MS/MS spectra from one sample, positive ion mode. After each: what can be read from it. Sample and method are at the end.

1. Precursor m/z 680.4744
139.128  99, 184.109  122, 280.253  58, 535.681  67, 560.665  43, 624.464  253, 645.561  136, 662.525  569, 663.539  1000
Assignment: Best ion formula, uncertain: C42H67NO4P+. This ion alone may not settle the call. Some main peaks are unassigned, so the spectrum may be mixed. It comes off at 48.1 min.

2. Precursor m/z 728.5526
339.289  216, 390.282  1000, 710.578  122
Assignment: Best ion formula, uncertain: C41H79NO7P+. It comes off at 48.1 min.

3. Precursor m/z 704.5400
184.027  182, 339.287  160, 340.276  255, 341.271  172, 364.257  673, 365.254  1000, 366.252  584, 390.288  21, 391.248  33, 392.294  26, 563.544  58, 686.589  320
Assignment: Best ion formula, uncertain: C42H74NO7+. This scan alone may not settle the call. Estimated probability 0.72. It comes off at 48.3 min.
Assigned peaks: 339.287 C21H39O3+

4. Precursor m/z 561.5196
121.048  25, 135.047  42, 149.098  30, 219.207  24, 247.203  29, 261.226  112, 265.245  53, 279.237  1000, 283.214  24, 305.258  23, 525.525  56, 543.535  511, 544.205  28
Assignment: Best ion formula, uncertain: C37H69O3+. This scan alone may not settle the call. Some main peaks are unassigned, so the spectrum may be mixed. It comes off at 48.5 min.

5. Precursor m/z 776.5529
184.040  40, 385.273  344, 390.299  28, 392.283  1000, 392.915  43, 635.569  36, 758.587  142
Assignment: Best ion formula, uncertain: C45H79NO7P+. Estimated probability 0.78. It comes off at 48.6 min.
Assigned peaks: 184.040 C11H6NO2+

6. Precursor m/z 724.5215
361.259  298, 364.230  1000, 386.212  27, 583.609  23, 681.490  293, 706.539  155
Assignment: Best ion formula, uncertain: C41H75NO7P+. This scan alone may not settle the call. It comes off at 48.9 min.

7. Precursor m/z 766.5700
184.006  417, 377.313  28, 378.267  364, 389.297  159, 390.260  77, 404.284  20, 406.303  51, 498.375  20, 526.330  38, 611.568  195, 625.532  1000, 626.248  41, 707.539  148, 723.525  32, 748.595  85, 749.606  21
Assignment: Best ion formula, uncertain: C44H81NO7P+. Estimated probability 0.70. It comes off at 48.9 min.
Assigned peaks: 707.539 C42H76O6P+ (loss of C2H5NO); 390.260 C23H36NO4+

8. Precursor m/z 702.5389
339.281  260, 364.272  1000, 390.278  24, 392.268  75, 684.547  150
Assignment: Best ion formula, uncertain: C39H77NO7P+. This scan alone may not settle the call. Estimated probability 0.72. It comes off at 49.0 min.

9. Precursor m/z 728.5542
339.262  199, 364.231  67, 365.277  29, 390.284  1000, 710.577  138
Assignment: Best ion formula, uncertain: C41H79NO7P+. It comes off at 49.1 min.

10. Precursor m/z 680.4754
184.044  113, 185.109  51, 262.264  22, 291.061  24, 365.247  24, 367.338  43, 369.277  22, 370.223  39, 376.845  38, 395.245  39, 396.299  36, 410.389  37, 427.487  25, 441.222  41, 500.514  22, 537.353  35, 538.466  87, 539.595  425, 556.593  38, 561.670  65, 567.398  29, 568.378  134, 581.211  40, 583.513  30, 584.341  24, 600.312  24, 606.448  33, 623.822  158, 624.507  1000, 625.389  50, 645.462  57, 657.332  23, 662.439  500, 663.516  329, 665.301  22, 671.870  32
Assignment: Best ion formula, uncertain: C42H67NO4P+. This ion alone may not settle the call. Some main peaks are unassigned, so the spectrum may be mixed. It comes off at 49.1 min.

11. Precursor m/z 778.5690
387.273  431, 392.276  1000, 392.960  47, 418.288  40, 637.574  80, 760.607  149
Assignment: Best ion formula, uncertain: C45H81NO7P+. This scan alone may not settle the call. Estimated probability 0.74. It comes off at 49.3 min.
Assigned peaks: 392.276 C23H38NO4+

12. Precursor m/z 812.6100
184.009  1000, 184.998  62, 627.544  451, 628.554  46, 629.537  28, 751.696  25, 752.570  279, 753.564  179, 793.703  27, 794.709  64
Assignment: Best ion formula, uncertain: C46H87NO8P+. It comes off at 49.3 min.

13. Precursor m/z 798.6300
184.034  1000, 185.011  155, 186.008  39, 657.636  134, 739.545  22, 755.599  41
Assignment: C46H89NO7P+; most likely C46H88NO7P as [M+H]+. No structure assigned. Class: Glycerophospholipids. Estimated probability 0.84. It comes off at 49.4 min.
Assigned peaks: 755.599 C44H84O7P+ (loss of C2H5N); 184.034 C4H11NO5P+

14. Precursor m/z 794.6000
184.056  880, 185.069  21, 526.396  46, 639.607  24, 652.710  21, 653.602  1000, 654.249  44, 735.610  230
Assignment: Best ion formula, uncertain: C46H85NO7P+. This scan alone may not settle the call. It comes off at 49.8 min.

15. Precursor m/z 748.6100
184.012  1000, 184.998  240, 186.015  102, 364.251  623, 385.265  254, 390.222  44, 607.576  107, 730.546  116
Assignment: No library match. Ranked ion formulas (unconfirmed): C42H87NO7P+ (85% of fragment height). It comes off at 49.9 min.

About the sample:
Source: Homo sapiens
Instrument: LTQ Orbitrap Velos
Preparation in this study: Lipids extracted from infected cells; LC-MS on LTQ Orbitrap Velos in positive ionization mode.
Sample: strain: 2B4; method: lipidomics, positive ionization, LTQ Orbitrap Velos; dose: MOI 5; treatment: icSARS-CoV delta ORF6 mutant infection; time: 36 h post-infection; material: cells
Study: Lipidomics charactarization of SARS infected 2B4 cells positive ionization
Keywords: proteomics
